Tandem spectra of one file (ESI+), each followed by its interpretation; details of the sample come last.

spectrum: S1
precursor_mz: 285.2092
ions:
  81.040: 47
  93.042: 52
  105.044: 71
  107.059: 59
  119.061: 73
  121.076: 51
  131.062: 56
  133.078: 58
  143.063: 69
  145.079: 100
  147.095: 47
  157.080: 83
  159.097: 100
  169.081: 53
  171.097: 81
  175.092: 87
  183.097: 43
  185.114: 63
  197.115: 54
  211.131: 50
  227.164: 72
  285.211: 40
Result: Small ions: 119.061 C7H7N2+. Elutes at 371 s.

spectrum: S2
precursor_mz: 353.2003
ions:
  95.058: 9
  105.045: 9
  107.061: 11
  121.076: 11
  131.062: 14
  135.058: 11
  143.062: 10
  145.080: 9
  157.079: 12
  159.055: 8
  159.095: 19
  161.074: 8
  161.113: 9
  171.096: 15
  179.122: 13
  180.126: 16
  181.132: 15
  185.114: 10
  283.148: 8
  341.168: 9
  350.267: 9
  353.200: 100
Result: Small ions: 121.076 C7H9N2+, 107.061 C6H7N2+, 105.045 C6H5N2+. Elutes at 371 s.

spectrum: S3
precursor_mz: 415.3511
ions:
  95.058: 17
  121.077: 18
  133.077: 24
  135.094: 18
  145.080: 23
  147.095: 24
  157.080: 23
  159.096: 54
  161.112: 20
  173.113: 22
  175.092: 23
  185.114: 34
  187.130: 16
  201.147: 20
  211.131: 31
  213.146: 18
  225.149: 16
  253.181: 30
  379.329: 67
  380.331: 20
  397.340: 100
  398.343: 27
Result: Losses from the precursor: H2O to 397.340, 2 H2O to 379.329. Elutes at 373 s.

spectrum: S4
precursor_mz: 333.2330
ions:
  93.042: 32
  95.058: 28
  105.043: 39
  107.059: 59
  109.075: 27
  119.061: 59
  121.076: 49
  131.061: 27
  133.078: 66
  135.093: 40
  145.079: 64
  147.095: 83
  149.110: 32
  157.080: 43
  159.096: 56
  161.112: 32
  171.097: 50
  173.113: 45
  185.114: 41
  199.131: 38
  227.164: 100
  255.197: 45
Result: Small ions: 121.076 C7H9N2+, 119.061 C7H7N2+. Elutes at 375 s.

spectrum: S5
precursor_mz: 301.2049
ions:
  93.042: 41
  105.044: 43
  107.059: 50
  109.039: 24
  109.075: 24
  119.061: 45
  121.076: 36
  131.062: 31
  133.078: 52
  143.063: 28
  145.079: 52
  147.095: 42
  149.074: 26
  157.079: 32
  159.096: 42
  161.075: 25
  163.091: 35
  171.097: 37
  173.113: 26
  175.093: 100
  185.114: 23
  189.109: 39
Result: Unassigned. Elutes at 378 s.

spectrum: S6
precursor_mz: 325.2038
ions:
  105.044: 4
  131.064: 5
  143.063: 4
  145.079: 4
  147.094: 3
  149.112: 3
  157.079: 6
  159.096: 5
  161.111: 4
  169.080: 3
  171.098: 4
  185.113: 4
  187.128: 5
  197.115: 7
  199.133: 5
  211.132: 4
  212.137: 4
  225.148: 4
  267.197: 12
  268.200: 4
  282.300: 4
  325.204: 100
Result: Small ions: 105.044 C6H5N2+. Elutes at 383 s.

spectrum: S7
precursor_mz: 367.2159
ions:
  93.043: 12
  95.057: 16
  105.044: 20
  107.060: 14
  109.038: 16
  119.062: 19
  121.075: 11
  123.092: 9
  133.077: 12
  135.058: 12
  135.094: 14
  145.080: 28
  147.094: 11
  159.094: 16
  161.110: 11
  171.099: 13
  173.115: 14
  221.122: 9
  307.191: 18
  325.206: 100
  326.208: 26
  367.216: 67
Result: Losses from the precursor: C2H2O to 325.206. Small ions: 123.092 C7H11N2+, 107.060 C6H7N2+. Elutes at 384 s.

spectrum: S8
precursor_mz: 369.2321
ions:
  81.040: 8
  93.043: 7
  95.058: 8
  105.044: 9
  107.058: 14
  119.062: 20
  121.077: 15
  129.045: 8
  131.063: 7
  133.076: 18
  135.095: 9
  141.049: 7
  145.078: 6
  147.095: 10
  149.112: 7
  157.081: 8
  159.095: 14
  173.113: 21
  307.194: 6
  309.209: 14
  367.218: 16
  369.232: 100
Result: Small ions: 129.045 C8H5N2+. Elutes at 396 s.

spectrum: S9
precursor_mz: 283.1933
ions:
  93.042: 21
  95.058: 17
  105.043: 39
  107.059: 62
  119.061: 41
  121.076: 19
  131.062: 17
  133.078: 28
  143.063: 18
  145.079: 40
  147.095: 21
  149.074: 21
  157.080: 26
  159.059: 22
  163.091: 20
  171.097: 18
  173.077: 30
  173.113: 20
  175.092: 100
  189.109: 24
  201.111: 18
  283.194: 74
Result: Small ions: 121.076 C7H9N2+, 119.061 C7H7N2+. Elutes at 403 s.

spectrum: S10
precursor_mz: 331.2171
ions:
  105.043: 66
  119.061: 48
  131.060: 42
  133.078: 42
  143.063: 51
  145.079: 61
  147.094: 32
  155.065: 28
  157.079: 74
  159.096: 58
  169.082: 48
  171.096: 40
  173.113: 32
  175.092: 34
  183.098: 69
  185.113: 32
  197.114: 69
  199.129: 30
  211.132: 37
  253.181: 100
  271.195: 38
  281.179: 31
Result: Losses from the precursor: C2H4O2 to 271.195. Small ions: 131.060 C8H7N2+. Elutes at 409 s.

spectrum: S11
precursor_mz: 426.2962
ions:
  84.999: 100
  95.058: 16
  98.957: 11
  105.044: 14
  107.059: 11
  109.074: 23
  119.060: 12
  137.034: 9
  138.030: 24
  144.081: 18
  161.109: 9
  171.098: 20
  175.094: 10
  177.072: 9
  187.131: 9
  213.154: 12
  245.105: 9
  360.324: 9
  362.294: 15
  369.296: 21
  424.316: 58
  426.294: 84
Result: Small ions: 144.081 C10H10N+, 138.030 C5H4N3O2+, 119.060 C7H7N2+, 105.044 C6H5N2+. Elutes at 410 s.

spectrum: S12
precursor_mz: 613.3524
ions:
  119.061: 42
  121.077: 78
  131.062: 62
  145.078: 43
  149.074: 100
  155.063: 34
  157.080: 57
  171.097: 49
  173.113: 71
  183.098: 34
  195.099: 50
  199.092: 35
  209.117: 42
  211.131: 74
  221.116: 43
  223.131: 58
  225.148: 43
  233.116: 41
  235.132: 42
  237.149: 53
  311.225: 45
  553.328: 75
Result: Small ions: 121.077 C7H9N2+, 119.061 C7H7N2+. Elutes at 412 s.

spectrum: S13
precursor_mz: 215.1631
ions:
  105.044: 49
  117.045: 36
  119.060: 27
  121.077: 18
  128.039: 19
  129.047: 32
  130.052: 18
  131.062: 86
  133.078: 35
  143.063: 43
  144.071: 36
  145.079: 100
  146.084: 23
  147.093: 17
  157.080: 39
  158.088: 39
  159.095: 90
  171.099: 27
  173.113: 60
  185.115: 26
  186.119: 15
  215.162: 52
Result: No annotation. Elutes at 413 s.

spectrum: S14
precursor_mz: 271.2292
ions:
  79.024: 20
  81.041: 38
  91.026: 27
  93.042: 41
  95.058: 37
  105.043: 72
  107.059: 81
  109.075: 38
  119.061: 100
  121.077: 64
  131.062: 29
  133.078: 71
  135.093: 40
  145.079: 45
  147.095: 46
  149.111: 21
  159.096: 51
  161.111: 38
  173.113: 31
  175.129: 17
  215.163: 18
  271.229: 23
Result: Unknown. Elutes at 418 s.

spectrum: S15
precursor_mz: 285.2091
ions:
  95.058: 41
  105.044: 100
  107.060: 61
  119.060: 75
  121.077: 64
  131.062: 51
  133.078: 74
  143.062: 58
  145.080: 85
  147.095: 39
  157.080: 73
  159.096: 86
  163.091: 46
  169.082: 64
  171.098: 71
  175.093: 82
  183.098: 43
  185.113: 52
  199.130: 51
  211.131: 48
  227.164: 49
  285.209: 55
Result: Small ions: 121.077 C7H9N2+, 119.060 C7H7N2+. Elutes at 421 s.

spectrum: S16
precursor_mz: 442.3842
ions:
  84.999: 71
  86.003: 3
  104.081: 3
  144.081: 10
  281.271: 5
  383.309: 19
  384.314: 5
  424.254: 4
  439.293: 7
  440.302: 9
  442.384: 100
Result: Losses from the precursor: C3H9N to 383.309. Small ions: 144.081 C10H10N+. Elutes at 426 s.

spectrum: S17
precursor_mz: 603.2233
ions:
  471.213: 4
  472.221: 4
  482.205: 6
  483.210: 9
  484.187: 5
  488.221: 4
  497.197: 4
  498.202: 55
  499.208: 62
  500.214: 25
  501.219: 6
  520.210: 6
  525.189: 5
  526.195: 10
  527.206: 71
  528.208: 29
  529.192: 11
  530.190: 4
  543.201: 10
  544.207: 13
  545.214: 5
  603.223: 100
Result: Losses from the precursor: C2H4O2 to 543.201. Tentative formulas, best first: C33H30F3N4O4+, score 0.15. Elutes at 431 s.

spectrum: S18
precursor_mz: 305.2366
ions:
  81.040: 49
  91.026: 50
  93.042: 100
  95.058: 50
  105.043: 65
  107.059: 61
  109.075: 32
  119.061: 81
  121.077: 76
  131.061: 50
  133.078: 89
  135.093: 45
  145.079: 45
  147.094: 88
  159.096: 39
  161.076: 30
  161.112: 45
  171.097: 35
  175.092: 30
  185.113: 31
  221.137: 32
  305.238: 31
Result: Not annotated. Elutes at 434 s.

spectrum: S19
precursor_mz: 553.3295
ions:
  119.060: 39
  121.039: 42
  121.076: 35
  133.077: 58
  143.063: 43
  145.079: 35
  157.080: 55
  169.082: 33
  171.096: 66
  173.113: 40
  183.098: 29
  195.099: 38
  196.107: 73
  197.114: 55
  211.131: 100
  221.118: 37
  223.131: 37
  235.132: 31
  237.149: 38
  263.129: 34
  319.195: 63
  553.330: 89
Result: Small ions: 121.076 C7H9N2+, 119.060 C7H7N2+. Elutes at 435 s.

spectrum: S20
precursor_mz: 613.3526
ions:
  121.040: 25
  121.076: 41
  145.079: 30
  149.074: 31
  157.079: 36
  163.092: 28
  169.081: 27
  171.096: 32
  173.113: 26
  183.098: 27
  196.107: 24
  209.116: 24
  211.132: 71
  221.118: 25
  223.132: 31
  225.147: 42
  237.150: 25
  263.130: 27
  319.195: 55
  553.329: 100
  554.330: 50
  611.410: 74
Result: Losses from the precursor: C2H4O2 to 553.329. Small ions: 121.076 C7H9N2+. Elutes at 436 s.

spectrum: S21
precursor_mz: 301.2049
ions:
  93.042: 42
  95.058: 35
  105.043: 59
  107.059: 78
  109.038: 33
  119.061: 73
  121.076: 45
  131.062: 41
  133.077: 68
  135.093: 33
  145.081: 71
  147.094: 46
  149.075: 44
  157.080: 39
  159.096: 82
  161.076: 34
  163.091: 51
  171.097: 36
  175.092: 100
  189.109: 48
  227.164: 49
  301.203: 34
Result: Unassigned. Elutes at 436 s.

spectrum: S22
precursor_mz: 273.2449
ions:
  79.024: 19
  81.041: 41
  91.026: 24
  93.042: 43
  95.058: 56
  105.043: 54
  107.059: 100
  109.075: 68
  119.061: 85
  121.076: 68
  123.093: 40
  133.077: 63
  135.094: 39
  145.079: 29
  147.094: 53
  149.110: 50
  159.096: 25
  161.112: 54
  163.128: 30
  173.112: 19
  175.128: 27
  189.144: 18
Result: No confident match or formula. Elutes at 437 s.

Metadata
Source: Sarcophyton glaucum
Mass spectrometer: maXis
Study design: Extracts of soft corals collected around an island in Indonesia were profiled by LC-MS/MS for molecular networking of diterpenoids such as cembranes. Samples are individual coral colonies plus reference samples, with no experimental intervention.
Preparation in this study: Dried coral extracted with dichloromethane-methanol (1:1); reverse-phase C18 LC, ESI positive mode on a Bruker maXis QTOF.
Material: soft coral, dried
Method: C18 reverse phase, ESI positive, maXis
Extract: dichloromethane-methanol (1:1)
Setting: marine, 5-30 m depth
Dataset: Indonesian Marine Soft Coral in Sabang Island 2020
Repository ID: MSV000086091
